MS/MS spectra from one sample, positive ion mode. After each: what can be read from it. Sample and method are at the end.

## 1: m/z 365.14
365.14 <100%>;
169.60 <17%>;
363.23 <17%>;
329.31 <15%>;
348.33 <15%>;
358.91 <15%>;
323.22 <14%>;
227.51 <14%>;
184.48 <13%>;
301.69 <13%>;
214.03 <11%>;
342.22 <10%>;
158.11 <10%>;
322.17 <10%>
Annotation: Tentative composition C20H22NaO5+. Another ion of the same compound would help confirm this. RT = 1.5 min

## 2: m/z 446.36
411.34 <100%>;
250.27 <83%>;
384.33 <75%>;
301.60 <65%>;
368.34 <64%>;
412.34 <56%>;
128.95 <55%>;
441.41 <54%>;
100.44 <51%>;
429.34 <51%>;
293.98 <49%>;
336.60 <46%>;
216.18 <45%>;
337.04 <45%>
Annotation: Tentative composition C28H48NO3+. The call may need more than this one scan. RT = 4.8 min

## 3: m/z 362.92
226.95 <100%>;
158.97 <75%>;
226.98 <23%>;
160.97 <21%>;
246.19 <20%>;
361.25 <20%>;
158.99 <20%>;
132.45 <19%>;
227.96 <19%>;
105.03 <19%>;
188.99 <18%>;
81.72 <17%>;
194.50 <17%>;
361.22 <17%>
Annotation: Reads as inorganic or metal-containing ion. This scan alone may not settle the call. RT = 9.5 min

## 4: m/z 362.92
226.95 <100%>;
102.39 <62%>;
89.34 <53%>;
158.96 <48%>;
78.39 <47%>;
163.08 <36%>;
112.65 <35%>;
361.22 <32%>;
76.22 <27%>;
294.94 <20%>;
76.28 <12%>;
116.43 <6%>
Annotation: Reads as inorganic or metal-containing ion. This scan alone may not settle the call. RT = 10.0 min

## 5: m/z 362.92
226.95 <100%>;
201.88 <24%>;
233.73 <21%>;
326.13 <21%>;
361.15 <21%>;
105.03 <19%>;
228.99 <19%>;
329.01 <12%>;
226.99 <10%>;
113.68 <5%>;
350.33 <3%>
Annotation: Reads as inorganic or metal-containing ion. This scan alone may not settle the call. RT = 10.0 min

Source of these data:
Source given for the study: Homo sapiens
Acquired on: maXis
Title: 3D molecular analysis of skin surface -man -Woman. MS/MS Data
